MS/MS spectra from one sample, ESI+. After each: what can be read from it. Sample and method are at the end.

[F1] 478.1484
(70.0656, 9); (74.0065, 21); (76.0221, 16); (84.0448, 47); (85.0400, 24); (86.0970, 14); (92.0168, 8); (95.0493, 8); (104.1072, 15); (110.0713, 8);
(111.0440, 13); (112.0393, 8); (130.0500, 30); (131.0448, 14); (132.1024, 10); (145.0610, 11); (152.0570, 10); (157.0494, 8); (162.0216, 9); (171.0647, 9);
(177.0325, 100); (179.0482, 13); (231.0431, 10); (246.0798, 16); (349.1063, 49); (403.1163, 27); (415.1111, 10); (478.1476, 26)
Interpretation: Mass differences fit C5H7NO3 to 349.1063. Small ions: 145.0610 C5H9N2O3+, 132.1024 C6H14NO2+, 130.0500 C5H8NO3+, 112.0393 C5H6NO2+, 110.0713 C5H8N3+, 104.1072 C5H14NO+, 86.0970 C5H12N+, 85.0400 C3H5N2O+, 84.0448 C4H6NO+, 70.0656 C4H8N+. Ranked ion formulas (unconfirmed): C18H28N3O10S+, score 0.15. Retention 1.9 min.

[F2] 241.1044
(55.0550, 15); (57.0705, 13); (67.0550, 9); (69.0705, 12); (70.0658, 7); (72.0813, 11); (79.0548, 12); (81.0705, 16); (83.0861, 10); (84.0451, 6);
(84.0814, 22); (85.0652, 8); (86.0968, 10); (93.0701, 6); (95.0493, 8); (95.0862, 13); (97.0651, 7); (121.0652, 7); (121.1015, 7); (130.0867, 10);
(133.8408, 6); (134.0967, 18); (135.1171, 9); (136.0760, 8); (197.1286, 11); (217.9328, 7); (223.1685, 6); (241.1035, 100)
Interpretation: Small ions: 134.0967 C9H12N+, 95.0862 C7H11+, 85.0652 C5H9O+, 83.0861 C6H11+, 81.0705 C6H9+, 79.0548 C6H7+, 69.0705 C5H9+, 67.0550 C5H7+, 57.0705 C4H9+, 55.0550 C4H7+. Retention 2.0 min.

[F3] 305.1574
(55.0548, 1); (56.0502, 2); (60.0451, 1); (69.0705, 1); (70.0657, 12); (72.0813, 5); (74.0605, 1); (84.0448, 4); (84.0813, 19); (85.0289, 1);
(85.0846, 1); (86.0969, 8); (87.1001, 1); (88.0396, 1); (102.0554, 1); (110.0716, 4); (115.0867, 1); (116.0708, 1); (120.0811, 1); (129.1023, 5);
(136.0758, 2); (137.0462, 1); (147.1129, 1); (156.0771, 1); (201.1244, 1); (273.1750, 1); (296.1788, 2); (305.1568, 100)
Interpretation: Small ions: 116.0708 C5H10NO2+, 115.0867 C5H11N2O+, 86.0969 C5H12N+, 85.0289 C4H5O2+, 84.0813 C5H10N+, 84.0448 C4H6NO+, 74.0605 C3H8NO+, 72.0813 C4H10N+, 70.0657 C4H8N+, 69.0705 C5H9+, 56.0502 C3H6N+, 55.0548 C4H7+. Retention 2.1 min.

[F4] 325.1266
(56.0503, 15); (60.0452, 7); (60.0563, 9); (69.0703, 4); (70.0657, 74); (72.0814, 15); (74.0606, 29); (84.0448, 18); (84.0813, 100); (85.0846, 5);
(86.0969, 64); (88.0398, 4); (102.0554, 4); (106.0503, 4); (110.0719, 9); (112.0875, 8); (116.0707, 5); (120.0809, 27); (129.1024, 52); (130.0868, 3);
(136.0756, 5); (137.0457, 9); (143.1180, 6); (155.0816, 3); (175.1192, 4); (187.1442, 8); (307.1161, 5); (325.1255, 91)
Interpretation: Small ions: 120.0809 C8H10N+, 116.0707 C5H10NO2+, 86.0969 C5H12N+, 84.0813 C5H10N+, 84.0448 C4H6NO+, 74.0606 C3H8NO+, 72.0814 C4H10N+, 70.0657 C4H8N+, 60.0452 C2H6NO+, 56.0503 C3H6N+. Retention 2.2 min.

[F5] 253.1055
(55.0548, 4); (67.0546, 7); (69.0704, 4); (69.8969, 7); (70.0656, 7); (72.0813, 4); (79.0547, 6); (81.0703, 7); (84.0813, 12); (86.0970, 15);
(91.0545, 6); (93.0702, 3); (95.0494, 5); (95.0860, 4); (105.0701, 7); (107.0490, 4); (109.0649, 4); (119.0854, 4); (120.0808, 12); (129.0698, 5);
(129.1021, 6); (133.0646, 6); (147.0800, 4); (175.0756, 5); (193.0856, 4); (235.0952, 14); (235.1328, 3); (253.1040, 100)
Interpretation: Mass differences fit H2O to 235.0952, C2H4O2 to 193.0856, C6H10O4 to 107.0490, C6H10O5 to 91.0545. Small ions: 129.0698 C10H9+, 120.0808 C8H10N+, 119.0854 C9H11+, 105.0701 C8H9+, 95.0860 C7H11+, 93.0702 C7H9+, 91.0545 C7H7+, 86.0970 C5H12N+, 84.0813 C5H10N+, 81.0703 C6H9+, 79.0547 C6H7+, 72.0813 C4H10N+, 70.0656 C4H8N+, 69.0704 C5H9+, 67.0546 C5H7+, 55.0548 C4H7+. Retention 2.3 min.

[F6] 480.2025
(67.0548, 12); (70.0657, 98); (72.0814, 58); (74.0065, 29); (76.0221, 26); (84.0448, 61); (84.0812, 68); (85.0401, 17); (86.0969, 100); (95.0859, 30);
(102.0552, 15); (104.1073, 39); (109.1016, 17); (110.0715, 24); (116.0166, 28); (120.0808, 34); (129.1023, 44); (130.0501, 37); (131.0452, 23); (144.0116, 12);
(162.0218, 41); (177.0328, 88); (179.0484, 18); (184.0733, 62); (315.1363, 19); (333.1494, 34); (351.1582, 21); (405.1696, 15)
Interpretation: Small ions: 130.0501 C5H8NO3+, 120.0808 C8H10N+, 110.0715 C5H8N3+, 109.1016 C8H13+, 104.1073 C5H14NO+, 102.0552 C4H8NO2+, 95.0859 C7H11+, 86.0969 C5H12N+, 85.0401 C3H5N2O+, 84.0812 C5H10N+, 84.0448 C4H6NO+, 72.0814 C4H10N+, 70.0657 C4H8N+, 67.0548 C5H7+. Retention 2.3 min.

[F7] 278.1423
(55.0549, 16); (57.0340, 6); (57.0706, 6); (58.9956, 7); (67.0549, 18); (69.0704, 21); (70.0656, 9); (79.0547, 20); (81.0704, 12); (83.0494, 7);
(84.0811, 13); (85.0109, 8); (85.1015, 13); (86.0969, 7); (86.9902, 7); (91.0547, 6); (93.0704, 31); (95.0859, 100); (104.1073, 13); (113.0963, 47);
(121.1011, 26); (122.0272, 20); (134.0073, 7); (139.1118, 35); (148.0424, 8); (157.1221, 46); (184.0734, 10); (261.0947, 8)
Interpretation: Ion formula probably C12H24NO4S+. Estimated probability 0.51. Retention 2.3 min.
Assigned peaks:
- m/z 55.0549 C4H7+
- m/z 57.0340 C3H5O+
- m/z 57.0706 C4H9+
- m/z 58.9956 C2H3S+
- m/z 67.0549 C5H7+
- m/z 69.0704 C5H9+
- m/z 70.0656 C4H8N+
- m/z 79.0547 C6H7+
- m/z 81.0704 C6H9+
- m/z 83.0494 C5H7O+
- m/z 84.0811 C5H10N+
- m/z 85.0109 C4H5S+
- m/z 85.1015 C6H13+
- m/z 86.0969 C5H12N+
- m/z 86.9902 C3H3OS+
- m/z 91.0547 C7H7+
- m/z 93.0704 C7H9+
- m/z 95.0859 C7H11+
- m/z 104.1073 C5H14NO+
- m/z 113.0963 C7H13O+
- m/z 121.1011 C9H13+
- m/z 122.0272 C3H8NO2S+
- m/z 139.1118 C9H15O+
- m/z 148.0424 C5H10NO2S+
- m/z 157.1221 C9H17O2+
Possible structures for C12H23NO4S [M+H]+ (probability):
- 40% S-(4-hydroxynonanal-3-yl)-cysteine, CCCCCC(O)C(CC=O)SCC(N)C(=O)O
- 60% none of these

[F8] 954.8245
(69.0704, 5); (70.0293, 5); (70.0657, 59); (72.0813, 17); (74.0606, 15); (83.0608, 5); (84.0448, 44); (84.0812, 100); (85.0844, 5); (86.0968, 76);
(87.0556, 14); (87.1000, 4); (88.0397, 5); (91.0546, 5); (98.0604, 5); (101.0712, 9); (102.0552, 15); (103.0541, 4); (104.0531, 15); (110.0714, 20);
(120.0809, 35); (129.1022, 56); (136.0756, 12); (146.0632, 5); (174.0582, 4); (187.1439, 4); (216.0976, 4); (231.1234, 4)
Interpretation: Small ions: 120.0809 C8H10N+, 110.0714 C5H8N3+, 102.0552 C4H8NO2+, 101.0712 C4H9N2O+, 98.0604 C5H8NO+, 91.0546 C7H7+, 88.0397 C3H6NO2+, 87.0556 C3H7N2O+, 86.0968 C5H12N+, 84.0812 C5H10N+, 84.0448 C4H6NO+, 74.0606 C3H8NO+, 72.0813 C4H10N+, 70.0657 C4H8N+, 70.0293 C3H4NO+, 69.0704 C5H9+. Retention 2.4 min.

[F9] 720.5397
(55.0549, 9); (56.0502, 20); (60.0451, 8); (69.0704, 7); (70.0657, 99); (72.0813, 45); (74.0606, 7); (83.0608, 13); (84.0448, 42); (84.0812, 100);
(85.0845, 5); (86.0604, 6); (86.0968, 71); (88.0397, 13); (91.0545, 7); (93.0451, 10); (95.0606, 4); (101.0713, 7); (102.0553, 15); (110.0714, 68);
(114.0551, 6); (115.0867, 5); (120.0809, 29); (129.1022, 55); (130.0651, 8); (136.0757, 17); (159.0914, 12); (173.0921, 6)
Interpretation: Small ions: 173.0921 C7H13N2O3+, 159.0914 C10H11N2+, 130.0651 C9H8N+, 120.0809 C8H10N+, 115.0867 C5H11N2O+, 114.0551 C5H8NO2+, 110.0714 C5H8N3+, 102.0553 C4H8NO2+, 101.0713 C4H9N2O+, 93.0451 C5H5N2+, 91.0545 C7H7+, 88.0397 C3H6NO2+, 86.0968 C5H12N+, 86.0604 C4H8NO+, 84.0812 C5H10N+, 84.0448 C4H6NO+, 83.0608 C4H7N2+, 74.0606 C3H8NO+, 72.0813 C4H10N+, 70.0657 C4H8N+, 69.0704 C5H9+, 60.0451 C2H6NO+, 56.0502 C3H6N+, 55.0549 C4H7+. Retention 2.4 min.

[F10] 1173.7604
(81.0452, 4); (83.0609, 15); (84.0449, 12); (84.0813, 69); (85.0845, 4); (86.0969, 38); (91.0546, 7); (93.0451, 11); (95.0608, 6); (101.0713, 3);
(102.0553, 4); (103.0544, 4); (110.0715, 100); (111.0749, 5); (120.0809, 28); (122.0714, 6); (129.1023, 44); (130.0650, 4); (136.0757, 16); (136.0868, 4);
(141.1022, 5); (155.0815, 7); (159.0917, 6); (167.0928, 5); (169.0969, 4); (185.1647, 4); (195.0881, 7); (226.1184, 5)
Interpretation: Small ions: 159.0917 C10H11N2+, 122.0714 C6H8N3+, 120.0809 C8H10N+, 95.0608 C5H7N2+, 93.0451 C5H5N2+, 91.0546 C7H7+, 86.0969 C5H12N+, 84.0813 C5H10N+, 84.0449 C4H6NO+, 83.0609 C4H7N2+. Retention 2.4 min.

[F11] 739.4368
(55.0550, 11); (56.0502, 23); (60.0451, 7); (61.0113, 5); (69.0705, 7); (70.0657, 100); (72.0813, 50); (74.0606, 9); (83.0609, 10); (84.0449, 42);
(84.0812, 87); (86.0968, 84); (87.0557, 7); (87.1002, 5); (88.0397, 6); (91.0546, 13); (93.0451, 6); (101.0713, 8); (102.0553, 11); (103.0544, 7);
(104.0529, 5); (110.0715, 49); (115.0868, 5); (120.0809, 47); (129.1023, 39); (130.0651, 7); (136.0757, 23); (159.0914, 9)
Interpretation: Small ions: 159.0914 C10H11N2+, 130.0651 C9H8N+, 120.0809 C8H10N+, 110.0715 C5H8N3+, 103.0544 C8H7+, 102.0553 C4H8NO2+, 101.0713 C4H9N2O+, 93.0451 C5H5N2+, 91.0546 C7H7+, 88.0397 C3H6NO2+, 87.0557 C3H7N2O+, 86.0968 C5H12N+, 84.0812 C5H10N+, 84.0449 C4H6NO+, 83.0609 C4H7N2+, 74.0606 C3H8NO+, 72.0813 C4H10N+, 70.0657 C4H8N+, 69.0705 C5H9+, 60.0451 C2H6NO+, 56.0502 C3H6N+, 55.0550 C4H7+. Retention 2.4 min.

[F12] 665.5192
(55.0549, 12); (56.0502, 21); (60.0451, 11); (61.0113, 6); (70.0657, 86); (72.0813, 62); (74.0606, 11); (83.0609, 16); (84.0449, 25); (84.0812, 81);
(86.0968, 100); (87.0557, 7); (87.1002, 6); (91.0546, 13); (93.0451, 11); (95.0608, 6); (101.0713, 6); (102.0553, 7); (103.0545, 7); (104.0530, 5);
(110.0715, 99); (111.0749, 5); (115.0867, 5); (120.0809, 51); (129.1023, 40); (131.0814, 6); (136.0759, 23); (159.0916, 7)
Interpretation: Small ions: 159.0916 C10H11N2+, 131.0814 C5H11N2O2+, 120.0809 C8H10N+, 110.0715 C5H8N3+, 103.0545 C8H7+, 102.0553 C4H8NO2+, 101.0713 C4H9N2O+, 95.0608 C5H7N2+, 93.0451 C5H5N2+, 91.0546 C7H7+, 87.0557 C3H7N2O+, 86.0968 C5H12N+, 84.0812 C5H10N+, 84.0449 C4H6NO+, 83.0609 C4H7N2+, 74.0606 C3H8NO+, 72.0813 C4H10N+, 70.0657 C4H8N+, 60.0451 C2H6NO+, 56.0502 C3H6N+, 55.0549 C4H7+. Retention 2.5 min.

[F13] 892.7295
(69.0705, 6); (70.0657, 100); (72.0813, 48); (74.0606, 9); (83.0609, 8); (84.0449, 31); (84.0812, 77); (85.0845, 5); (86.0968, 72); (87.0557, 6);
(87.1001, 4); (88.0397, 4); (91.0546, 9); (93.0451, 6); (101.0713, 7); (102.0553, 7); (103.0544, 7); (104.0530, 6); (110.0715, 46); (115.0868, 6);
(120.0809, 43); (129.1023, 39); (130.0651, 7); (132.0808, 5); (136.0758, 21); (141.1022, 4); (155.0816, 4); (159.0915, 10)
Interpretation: Small ions: 159.0915 C10H11N2+, 130.0651 C9H8N+, 120.0809 C8H10N+, 115.0868 C5H11N2O+, 103.0544 C8H7+, 102.0553 C4H8NO2+, 101.0713 C4H9N2O+, 93.0451 C5H5N2+, 91.0546 C7H7+, 87.0557 C3H7N2O+, 86.0968 C5H12N+, 84.0812 C5H10N+, 84.0449 C4H6NO+, 83.0609 C4H7N2+, 74.0606 C3H8NO+, 72.0813 C4H10N+, 70.0657 C4H8N+, 69.0705 C5H9+. Retention 2.5 min.

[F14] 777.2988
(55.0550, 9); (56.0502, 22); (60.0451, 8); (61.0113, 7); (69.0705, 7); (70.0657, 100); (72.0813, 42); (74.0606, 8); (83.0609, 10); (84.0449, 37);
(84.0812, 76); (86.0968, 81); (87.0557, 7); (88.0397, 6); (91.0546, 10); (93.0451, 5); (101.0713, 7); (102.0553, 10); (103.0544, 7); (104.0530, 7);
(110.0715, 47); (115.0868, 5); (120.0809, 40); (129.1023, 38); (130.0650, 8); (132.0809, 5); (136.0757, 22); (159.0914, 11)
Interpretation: Small ions: 159.0914 C10H11N2+, 130.0650 C9H8N+, 120.0809 C8H10N+, 110.0715 C5H8N3+, 103.0544 C8H7+, 102.0553 C4H8NO2+, 101.0713 C4H9N2O+, 91.0546 C7H7+, 88.0397 C3H6NO2+, 87.0557 C3H7N2O+, 86.0968 C5H12N+, 84.0812 C5H10N+, 84.0449 C4H6NO+, 83.0609 C4H7N2+, 74.0606 C3H8NO+, 72.0813 C4H10N+, 70.0657 C4H8N+, 69.0705 C5H9+, 60.0451 C2H6NO+, 56.0502 C3H6N+, 55.0550 C4H7+. Retention 2.5 min.

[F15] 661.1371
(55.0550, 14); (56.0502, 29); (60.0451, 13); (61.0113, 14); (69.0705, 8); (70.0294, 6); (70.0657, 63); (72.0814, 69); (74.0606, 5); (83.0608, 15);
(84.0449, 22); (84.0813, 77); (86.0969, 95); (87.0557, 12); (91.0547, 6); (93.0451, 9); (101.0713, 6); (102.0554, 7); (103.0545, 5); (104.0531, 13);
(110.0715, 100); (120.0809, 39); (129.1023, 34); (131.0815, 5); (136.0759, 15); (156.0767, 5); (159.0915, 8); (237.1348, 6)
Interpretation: Small ions: 159.0915 C10H11N2+, 156.0767 C6H10N3O2+, 131.0815 C5H11N2O2+, 120.0809 C8H10N+, 103.0545 C8H7+, 102.0554 C4H8NO2+, 101.0713 C4H9N2O+, 93.0451 C5H5N2+, 91.0547 C7H7+, 87.0557 C3H7N2O+, 86.0969 C5H12N+, 84.0813 C5H10N+, 84.0449 C4H6NO+, 83.0608 C4H7N2+, 74.0606 C3H8NO+, 72.0814 C4H10N+, 70.0657 C4H8N+, 70.0294 C3H4NO+, 69.0705 C5H9+, 60.0451 C2H6NO+, 56.0502 C3H6N+, 55.0550 C4H7+. Retention 2.5 min.

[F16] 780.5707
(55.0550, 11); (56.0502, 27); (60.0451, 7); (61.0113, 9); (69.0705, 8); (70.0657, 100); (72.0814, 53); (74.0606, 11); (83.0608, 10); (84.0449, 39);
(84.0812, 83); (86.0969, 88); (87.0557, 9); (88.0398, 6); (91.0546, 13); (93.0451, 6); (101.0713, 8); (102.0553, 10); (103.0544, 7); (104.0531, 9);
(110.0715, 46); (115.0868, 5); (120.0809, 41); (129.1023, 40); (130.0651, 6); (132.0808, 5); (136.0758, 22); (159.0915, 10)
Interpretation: Small ions: 159.0915 C10H11N2+, 130.0651 C9H8N+, 120.0809 C8H10N+, 115.0868 C5H11N2O+, 103.0544 C8H7+, 102.0553 C4H8NO2+, 101.0713 C4H9N2O+, 93.0451 C5H5N2+, 91.0546 C7H7+, 88.0398 C3H6NO2+, 87.0557 C3H7N2O+, 86.0969 C5H12N+, 84.0812 C5H10N+, 84.0449 C4H6NO+, 83.0608 C4H7N2+, 74.0606 C3H8NO+, 72.0814 C4H10N+, 70.0657 C4H8N+, 69.0705 C5H9+, 60.0451 C2H6NO+, 56.0502 C3H6N+, 55.0550 C4H7+. Retention 2.5 min.

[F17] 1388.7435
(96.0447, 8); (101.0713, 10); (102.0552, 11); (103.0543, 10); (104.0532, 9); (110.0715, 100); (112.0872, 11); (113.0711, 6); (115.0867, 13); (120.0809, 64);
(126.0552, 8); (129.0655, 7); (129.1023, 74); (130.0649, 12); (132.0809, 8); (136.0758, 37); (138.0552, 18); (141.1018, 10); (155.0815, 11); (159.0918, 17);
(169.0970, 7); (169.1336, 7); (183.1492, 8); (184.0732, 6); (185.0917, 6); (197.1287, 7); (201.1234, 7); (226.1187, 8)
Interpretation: Small ions: 159.0918 C10H11N2+, 132.0809 C9H10N+, 130.0649 C9H8N+, 129.0655 C5H9N2O2+, 120.0809 C8H10N+, 115.0867 C5H11N2O+, 113.0711 C5H9N2O+, 103.0543 C8H7+, 102.0552 C4H8NO2+, 101.0713 C4H9N2O+. Retention 2.5 min.

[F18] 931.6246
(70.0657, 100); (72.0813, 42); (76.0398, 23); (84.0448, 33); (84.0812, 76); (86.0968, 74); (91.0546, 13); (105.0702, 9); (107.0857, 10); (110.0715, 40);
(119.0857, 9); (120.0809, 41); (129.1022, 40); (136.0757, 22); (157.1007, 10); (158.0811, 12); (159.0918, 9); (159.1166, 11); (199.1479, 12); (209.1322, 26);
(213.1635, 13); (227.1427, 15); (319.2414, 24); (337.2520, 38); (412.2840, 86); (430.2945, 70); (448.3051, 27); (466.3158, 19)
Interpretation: Tentatively glycocholic acid, CC(CCC(=O)NCC(=O)O)C1CCC2C3C(O)CC4CC(O)CCC4(C)C3CC(O)C12C (C26H43NO6, [2M+H]+). Another ion of the same compound would help confirm this. Estimated probability 0.69. Retention 2.6 min.
Assigned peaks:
- m/z 70.0657 C4H8N+
- m/z 72.0813 C4H10N+
- m/z 76.0398 C2H6NO2+
- m/z 84.0448 C4H6NO+
- m/z 84.0812 C5H10N+
- m/z 86.0968 C5H12N+
- m/z 91.0546 C7H7+
- m/z 105.0702 C8H9+
- m/z 107.0857 C8H11+
- m/z 119.0857 C9H11+
- m/z 120.0809 C8H10N+
- m/z 129.1022 C6H13N2O+
- m/z 136.0757 C8H10NO+
- m/z 157.1007 C12H13+
- m/z 158.0811 C7H12NO3+
- m/z 159.0918 C10H11N2+
- m/z 159.1166 C12H15+
- m/z 199.1479 C15H19+
- m/z 209.1322 C16H17+
- m/z 213.1635 C16H21+
- m/z 227.1427 C16H19O+
- m/z 319.2414 C24H31+
- m/z 337.2520 C24H33O+
- m/z 412.2840 C26H38NO3+
- m/z 430.2945 C26H40NO4+
- m/z 448.3051 C26H42NO5+
- m/z 466.3158 C26H44NO6+

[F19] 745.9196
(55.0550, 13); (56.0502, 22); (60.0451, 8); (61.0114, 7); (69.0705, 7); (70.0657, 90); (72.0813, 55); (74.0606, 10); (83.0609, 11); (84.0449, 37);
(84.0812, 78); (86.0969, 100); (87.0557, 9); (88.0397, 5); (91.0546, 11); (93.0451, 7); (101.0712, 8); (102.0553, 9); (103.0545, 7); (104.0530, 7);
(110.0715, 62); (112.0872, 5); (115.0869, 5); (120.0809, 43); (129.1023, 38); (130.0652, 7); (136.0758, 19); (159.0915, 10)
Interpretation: Small ions: 159.0915 C10H11N2+, 130.0652 C9H8N+, 120.0809 C8H10N+, 115.0869 C5H11N2O+, 110.0715 C5H8N3+, 103.0545 C8H7+, 102.0553 C4H8NO2+, 101.0712 C4H9N2O+, 93.0451 C5H5N2+, 91.0546 C7H7+, 88.0397 C3H6NO2+, 87.0557 C3H7N2O+, 86.0969 C5H12N+, 84.0812 C5H10N+, 84.0449 C4H6NO+, 83.0609 C4H7N2+, 74.0606 C3H8NO+, 72.0813 C4H10N+, 70.0657 C4H8N+, 69.0705 C5H9+, 60.0451 C2H6NO+, 56.0502 C3H6N+, 55.0550 C4H7+. Retention 2.6 min.

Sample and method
Source: Golden Syrian hamster
Mass spectrometer: Q Exactive Plus
Study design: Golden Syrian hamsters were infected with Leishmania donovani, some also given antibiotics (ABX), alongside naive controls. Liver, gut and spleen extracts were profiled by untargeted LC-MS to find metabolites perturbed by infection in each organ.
Sample metadata: treatment: no antibiotics; material: liver; method: C8 column, positive mode, Q Exactive Plus; health: infected with Leishmania donovani
Title: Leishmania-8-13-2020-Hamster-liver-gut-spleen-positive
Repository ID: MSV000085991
